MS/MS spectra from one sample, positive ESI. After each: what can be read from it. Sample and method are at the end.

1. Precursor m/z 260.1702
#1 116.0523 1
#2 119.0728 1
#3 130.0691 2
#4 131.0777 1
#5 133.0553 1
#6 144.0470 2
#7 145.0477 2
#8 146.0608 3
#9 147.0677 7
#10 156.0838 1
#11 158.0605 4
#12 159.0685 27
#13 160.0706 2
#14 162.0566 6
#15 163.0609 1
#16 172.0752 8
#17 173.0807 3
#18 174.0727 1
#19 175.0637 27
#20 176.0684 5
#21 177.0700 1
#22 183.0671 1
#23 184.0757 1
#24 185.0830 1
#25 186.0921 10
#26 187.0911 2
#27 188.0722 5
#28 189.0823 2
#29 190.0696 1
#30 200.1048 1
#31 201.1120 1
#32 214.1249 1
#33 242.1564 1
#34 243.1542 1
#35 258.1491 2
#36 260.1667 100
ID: Probably not a sample metabolite as such: calcium adduct ion, CaC15H26N+. Elutes at 3.8 min.

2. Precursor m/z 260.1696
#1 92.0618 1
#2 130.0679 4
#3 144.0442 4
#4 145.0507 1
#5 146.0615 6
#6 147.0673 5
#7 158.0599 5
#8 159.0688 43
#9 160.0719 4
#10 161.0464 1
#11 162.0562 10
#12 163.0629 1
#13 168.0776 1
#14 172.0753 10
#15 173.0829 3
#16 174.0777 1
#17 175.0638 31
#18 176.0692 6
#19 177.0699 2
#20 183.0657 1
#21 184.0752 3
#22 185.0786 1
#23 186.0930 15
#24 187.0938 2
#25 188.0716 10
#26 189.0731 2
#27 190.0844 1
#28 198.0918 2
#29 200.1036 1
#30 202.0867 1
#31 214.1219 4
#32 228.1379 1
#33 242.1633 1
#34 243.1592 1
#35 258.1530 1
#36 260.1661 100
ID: Probably not a sample metabolite as such: calcium adduct ion, CaC15H26N+. Elutes at 3.9 min.

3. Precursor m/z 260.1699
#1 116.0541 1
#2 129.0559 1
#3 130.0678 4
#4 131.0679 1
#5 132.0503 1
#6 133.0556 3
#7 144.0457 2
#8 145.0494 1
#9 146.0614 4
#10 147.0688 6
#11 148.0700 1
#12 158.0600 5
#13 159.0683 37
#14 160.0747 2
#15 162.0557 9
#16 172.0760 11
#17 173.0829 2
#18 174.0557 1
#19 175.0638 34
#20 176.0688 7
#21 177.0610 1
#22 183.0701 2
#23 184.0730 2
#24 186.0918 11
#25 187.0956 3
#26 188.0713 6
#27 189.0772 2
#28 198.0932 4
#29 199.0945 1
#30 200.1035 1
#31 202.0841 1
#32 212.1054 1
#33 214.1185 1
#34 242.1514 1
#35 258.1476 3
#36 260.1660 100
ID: Probably not a sample metabolite as such: calcium adduct ion, CaC15H26N+. Elutes at 3.9 min.

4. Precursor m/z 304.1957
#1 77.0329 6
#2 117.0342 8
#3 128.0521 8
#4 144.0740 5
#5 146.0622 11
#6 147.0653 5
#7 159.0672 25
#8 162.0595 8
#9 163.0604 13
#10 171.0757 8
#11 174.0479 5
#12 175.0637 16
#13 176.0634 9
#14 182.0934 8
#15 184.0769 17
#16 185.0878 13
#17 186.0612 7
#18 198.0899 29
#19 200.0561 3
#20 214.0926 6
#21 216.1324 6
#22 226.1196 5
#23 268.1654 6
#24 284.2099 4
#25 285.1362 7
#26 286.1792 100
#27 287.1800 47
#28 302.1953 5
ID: Probably not a sample metabolite as such: calcium adduct ion, CaC17H30NO+. Elutes at 4.0 min.

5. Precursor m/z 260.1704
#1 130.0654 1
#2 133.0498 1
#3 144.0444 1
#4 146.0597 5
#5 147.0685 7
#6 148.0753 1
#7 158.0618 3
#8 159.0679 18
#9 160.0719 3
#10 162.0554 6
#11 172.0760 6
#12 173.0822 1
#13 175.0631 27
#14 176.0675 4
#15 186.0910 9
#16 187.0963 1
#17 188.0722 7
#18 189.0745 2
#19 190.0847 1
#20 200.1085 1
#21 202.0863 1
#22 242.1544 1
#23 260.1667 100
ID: Probably not a sample metabolite as such: calcium adduct ion, CaC15H26N+. Elutes at 4.0 min.

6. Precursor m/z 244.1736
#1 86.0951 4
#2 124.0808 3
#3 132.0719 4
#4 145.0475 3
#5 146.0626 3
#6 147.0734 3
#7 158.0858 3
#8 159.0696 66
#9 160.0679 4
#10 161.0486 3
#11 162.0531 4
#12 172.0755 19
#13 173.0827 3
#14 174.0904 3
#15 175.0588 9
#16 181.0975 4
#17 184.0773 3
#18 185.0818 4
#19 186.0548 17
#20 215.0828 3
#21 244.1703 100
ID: Ion C16H22NO+, likely [M+H]+ of C16H21NO; structure open. Elutes at 4.0 min.
Peak formulas, by exact mass: 86.0951: C5H12N+ | 172.0755: C11H10NO+ (C5H12 lost) | 174.0904: C11H12NO+ (C5H10 lost) | 244.1703: C16H22NO+ precursor

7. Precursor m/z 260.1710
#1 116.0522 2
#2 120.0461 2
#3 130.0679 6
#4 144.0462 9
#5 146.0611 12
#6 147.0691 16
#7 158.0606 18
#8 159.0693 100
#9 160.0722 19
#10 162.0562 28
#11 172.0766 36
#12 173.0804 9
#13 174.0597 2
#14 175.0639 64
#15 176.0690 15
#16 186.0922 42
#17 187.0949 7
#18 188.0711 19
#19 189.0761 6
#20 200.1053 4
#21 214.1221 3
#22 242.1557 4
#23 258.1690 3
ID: Probably not a sample metabolite as such: calcium adduct ion, CaC15H26N+. Elutes at 4.0 min.

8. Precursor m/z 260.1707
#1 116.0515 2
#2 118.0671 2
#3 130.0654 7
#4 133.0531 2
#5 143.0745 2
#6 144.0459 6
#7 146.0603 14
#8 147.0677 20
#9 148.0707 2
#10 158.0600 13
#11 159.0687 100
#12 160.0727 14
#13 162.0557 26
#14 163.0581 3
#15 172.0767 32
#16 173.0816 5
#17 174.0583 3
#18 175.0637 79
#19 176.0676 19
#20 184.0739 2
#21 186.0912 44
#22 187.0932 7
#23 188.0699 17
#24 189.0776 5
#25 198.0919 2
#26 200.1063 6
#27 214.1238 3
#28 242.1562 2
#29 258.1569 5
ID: Probably not a sample metabolite as such: calcium adduct ion, CaC15H26N+. Elutes at 4.1 min.

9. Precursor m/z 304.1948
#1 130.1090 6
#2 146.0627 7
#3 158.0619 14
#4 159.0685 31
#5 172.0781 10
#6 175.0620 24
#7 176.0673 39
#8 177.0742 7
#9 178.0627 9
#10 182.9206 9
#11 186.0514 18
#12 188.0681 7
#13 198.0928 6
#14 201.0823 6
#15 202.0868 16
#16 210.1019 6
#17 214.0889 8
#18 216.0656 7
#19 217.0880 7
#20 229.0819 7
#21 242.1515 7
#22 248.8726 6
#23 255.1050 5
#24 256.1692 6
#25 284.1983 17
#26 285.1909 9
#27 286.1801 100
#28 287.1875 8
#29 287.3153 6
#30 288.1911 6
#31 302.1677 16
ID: Ion formula probably C18H26NO3+. A better scan would help confirm this. Elutes at 4.1 min.
Peak formulas, by exact mass: 202.0868: C12H12NO2+ | 217.0880: C13H13O3+ (C5H13N lost) | 242.1515: C16H20NO+ (C2H6O2 lost) | 256.1692: C17H22NO+ (CH4O2 lost) | 286.1801: C18H24NO2+ (H2O lost)

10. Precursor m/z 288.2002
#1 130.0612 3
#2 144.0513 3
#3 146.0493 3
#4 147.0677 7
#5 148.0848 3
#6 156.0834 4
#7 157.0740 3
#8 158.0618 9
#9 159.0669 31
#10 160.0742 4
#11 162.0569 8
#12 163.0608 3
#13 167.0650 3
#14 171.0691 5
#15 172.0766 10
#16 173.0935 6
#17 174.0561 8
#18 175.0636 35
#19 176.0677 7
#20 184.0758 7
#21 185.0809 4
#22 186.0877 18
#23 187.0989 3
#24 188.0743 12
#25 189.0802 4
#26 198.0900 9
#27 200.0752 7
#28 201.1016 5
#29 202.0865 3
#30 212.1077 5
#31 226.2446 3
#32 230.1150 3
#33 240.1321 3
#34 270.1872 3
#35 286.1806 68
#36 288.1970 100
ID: Composition C18H26NO2+; not identified further. Elutes at 4.1 min.

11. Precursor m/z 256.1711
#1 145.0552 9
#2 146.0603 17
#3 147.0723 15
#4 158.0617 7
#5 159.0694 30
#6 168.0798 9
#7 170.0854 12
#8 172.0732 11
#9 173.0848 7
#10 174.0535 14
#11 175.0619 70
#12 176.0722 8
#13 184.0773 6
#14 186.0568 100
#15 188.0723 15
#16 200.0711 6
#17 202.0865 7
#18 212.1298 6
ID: Ion formula probably C17H22NO+. Much of the strong signal is not assigned to this ion. Elutes at 4.1 min.

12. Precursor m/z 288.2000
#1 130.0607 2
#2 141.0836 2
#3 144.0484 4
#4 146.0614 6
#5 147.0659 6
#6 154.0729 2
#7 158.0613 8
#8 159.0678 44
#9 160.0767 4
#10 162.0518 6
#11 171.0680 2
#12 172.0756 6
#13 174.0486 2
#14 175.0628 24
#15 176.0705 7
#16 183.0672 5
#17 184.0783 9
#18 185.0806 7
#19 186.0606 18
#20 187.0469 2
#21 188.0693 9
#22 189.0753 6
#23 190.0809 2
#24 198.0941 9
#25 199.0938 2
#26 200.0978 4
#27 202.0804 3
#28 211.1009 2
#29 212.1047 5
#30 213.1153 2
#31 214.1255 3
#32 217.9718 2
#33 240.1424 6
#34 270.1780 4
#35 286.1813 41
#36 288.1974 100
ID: Ion formula probably C18H26NO2+. Elutes at 4.1 min.

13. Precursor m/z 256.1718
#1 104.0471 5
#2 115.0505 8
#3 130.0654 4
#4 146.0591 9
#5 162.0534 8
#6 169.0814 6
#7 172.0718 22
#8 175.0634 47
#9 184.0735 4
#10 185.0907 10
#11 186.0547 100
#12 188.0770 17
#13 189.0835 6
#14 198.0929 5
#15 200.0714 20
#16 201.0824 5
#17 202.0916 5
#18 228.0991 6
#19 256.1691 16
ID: Ion formula probably C17H22NO+. A better scan would help confirm this. Much of the strong signal is not assigned to this ion. Elutes at 4.1 min.

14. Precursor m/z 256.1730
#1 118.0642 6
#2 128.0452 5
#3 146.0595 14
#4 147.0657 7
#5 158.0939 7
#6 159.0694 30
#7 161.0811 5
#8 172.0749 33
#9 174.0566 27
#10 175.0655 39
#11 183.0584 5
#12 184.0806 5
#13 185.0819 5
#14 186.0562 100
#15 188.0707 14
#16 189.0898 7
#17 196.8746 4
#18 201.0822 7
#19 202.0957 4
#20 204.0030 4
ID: Ion formula probably C17H22NO+. Much of the strong signal is not assigned to this ion. Elutes at 4.3 min.

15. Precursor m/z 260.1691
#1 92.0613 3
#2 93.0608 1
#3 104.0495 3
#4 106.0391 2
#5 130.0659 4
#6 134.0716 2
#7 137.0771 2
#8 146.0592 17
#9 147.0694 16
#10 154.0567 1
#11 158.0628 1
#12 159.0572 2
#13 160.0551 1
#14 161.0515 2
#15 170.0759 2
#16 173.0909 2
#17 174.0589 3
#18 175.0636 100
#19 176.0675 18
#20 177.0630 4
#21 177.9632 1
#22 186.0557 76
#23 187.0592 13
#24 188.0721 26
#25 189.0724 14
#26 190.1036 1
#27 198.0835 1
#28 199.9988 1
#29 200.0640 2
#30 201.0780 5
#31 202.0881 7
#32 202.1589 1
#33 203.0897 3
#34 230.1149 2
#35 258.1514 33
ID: Ion C16H22NO2+, likely [M+H]+ of C16H21NO2; structure open. Elutes at 4.3 min.
Structure candidates for C16H21NO2 [M+H]+, most likely first: 2-heptyl-3-hydroxy-4(1H)-Quinolone, CCCCCCCc1nc2ccccc2c(O)c1O: 24% | not listed: 76%
Peak formulas, by exact mass: 130.0659: C9H8N+ | 146.0592: C9H8NO+ | 188.0721: C11H10NO2+ (C5H12 lost) | 202.0881: C12H12NO2+ (C4H10 lost)

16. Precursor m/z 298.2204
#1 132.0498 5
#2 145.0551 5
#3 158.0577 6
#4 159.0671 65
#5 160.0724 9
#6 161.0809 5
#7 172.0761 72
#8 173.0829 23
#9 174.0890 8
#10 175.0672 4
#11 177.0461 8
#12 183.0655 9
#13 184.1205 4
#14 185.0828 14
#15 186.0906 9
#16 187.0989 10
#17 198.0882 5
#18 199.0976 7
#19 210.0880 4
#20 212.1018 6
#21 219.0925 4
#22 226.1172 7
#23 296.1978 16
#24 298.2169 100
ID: Tentatively CCCCCCCCC=CCc1cc(=O)c2ccccc2[nH]1 or a related isomer (C20H27NO, [M+H]+). Likely class: Quinolines and derivatives. Elutes at 4.4 min.
Structure candidates for C20H27NO [M+H]+, most likely first: CCCCCCCCC=CCc1cc(=O)c2ccccc2[nH]1: 51% | 2-[(E)-dec-1-enyl]-1-methylquinolin-4-one, CCCCCCCCC=Cc1cc(=O)c2ccccc2n1C: 6% | 2-octyl-1-prop-1-enylquinolin-4-one, CC=Cn1c(CCCCCCCC)cc(=O)c2ccccc21: 4% | not listed: 39%
Peak formulas, by exact mass: 172.0761: C11H10NO+ | 186.0906: C12H12NO+ | 298.2169: C20H28NO+ precursor

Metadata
Organism or sample type: Pseudomonas aeruginosa
Mass spectrometer: microTOF LC
Strain: PA14
Genotype: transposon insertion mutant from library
Extract: ethyl acetate/methanol
Data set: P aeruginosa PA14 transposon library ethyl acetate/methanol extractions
